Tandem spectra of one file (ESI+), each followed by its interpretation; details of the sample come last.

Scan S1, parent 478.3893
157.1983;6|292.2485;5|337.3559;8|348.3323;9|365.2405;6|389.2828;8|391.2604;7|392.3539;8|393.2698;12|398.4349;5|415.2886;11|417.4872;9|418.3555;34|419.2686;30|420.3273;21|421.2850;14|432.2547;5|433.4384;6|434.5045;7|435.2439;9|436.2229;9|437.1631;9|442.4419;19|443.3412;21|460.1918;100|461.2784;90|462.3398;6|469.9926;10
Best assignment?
Ion formula probably C29H52NO4+. Some main peaks are unassigned, so the spectrum may be mixed. Retention 1963 s.

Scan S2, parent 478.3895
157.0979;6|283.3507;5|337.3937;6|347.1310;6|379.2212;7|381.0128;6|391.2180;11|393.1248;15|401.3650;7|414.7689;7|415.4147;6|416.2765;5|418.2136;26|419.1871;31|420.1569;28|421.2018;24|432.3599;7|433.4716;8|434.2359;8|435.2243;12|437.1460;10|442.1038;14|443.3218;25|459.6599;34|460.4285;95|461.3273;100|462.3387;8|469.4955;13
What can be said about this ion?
Ion formula probably C29H52NO4+. This scan alone may not settle the call. Some main peaks are unassigned, so the spectrum may be mixed. Retention 1990 s.

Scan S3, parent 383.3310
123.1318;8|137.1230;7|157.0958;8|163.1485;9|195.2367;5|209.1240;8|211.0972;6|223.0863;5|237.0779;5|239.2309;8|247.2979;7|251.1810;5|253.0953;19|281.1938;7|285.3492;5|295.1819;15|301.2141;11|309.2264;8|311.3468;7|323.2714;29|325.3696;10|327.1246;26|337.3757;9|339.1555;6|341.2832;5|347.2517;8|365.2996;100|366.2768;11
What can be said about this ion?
Ion formula probably C27H43O+. This scan alone may not settle the call. Some main peaks are unassigned, so the spectrum may be mixed. Retention 1938 s.

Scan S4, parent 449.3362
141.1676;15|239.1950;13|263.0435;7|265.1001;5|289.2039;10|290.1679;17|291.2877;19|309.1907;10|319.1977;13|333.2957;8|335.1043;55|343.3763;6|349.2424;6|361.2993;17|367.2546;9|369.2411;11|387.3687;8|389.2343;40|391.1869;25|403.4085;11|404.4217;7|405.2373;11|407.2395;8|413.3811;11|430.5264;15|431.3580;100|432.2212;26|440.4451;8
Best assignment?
Ion formula probably C26H45N2O4+. This scan alone may not settle the call. Some main peaks are unassigned, so the spectrum may be mixed. Retention 2011 s.

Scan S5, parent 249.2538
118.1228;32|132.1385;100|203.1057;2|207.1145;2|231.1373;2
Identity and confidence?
Small ions: 132.1385 C7H18NO+, 118.1228 C6H16NO+. Retention 1908 s.

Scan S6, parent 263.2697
104.9924;7|132.1386;100 [C7H18NO+]|146.1544;2
What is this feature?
Ion formula probably C14H35N2O2+. Estimated probability 0.74. Retention 1973 s.

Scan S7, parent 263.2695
104.9923;7|132.1386;100 [C7H18NO+]
Identity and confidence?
Ion formula probably C14H35N2O2+. Estimated probability 0.74. Retention 1919 s.

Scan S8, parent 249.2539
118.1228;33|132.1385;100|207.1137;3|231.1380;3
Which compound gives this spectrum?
Small ions: 132.1385 C7H18NO+, 118.1228 C6H16NO+. Retention 1963 s.

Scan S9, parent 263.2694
104.9923;6|132.1385;100 [C7H18NO+]|146.1543;2
Annotation?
Ion formula probably C14H35N2O2+. Estimated probability 0.74. Retention 1946 s.

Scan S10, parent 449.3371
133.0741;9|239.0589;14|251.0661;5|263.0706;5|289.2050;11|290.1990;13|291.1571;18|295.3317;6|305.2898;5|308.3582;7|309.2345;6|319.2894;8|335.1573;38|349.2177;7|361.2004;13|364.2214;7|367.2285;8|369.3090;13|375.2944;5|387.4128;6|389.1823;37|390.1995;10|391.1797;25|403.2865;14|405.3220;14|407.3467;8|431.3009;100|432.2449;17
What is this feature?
Ion formula probably C26H45N2O4+. This scan alone may not settle the call. Retention 1971 s.

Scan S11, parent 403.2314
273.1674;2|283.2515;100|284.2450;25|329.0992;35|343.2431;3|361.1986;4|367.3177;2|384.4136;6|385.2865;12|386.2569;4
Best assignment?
Ion formula probably C20H35O8+. This scan alone may not settle the call. Some main peaks are unassigned, so the spectrum may be mixed. Retention 1997 s.

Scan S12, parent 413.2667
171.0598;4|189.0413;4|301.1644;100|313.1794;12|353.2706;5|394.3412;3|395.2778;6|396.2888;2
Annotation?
Ion formula C24H38NaO4+; adduct and structure open. This ion alone may not settle the call. Retention 1919 s.

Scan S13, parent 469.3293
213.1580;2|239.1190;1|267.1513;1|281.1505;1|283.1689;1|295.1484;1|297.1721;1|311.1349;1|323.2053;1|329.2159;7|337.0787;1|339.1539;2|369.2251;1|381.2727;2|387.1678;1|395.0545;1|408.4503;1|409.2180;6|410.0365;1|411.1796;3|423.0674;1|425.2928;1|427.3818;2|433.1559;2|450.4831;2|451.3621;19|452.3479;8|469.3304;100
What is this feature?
Ion formula probably C28H46NaO4+. This ion alone may not settle the call. Retention 1950 s.

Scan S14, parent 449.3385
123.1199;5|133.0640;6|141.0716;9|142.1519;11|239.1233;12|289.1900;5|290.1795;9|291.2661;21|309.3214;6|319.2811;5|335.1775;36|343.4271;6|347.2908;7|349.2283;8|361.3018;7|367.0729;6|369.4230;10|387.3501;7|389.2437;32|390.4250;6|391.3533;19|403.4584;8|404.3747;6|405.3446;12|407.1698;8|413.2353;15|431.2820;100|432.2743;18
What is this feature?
Ion formula probably C26H45N2O4+. This scan alone may not settle the call. Some main peaks are unassigned, so the spectrum may be mixed. Retention 1927 s.

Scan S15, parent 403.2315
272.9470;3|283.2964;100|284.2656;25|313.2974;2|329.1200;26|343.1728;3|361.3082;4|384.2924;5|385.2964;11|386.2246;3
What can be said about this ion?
Ion formula probably C20H35O8+. This scan alone may not settle the call. Some main peaks are unassigned, so the spectrum may be mixed. Retention 1954 s.

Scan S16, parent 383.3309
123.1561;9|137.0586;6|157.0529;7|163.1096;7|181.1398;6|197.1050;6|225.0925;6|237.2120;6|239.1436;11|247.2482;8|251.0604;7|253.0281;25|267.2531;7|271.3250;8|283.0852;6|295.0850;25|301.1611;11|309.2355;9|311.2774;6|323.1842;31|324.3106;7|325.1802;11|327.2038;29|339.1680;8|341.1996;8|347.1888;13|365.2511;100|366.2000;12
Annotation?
Ion formula probably C27H43O+. This scan alone may not settle the call. Some main peaks are unassigned, so the spectrum may be mixed. Retention 2010 s.

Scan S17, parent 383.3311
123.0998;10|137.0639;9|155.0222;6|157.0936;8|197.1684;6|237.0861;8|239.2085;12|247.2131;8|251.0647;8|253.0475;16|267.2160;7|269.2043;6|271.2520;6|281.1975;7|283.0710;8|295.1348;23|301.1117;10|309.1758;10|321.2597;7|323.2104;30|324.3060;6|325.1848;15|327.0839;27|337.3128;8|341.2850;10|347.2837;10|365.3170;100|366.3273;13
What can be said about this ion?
Ion formula probably C27H43O+. Retention 1983 s.

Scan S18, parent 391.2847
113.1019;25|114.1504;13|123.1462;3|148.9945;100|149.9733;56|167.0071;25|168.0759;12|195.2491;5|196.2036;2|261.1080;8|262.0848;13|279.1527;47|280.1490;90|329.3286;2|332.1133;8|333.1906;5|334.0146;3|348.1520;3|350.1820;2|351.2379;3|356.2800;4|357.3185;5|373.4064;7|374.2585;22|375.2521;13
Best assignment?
Ion formula C24H39O4+; adduct and structure open. This scan alone may not settle the call. Some main peaks are unassigned, so the spectrum may be mixed. Retention 1988 s.

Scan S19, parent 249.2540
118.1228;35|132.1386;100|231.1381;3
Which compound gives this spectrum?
Small ions: 132.1386 C7H18NO+, 118.1228 C6H16NO+. Retention 2003 s.

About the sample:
Species: Homo sapiens
Acquired on: LTQ Velos ETD
Run details: clinical group: reference population, no known metabolic disease; material: blood plasma; method: LC-MS/MS lipidomics positive mode
Dataset: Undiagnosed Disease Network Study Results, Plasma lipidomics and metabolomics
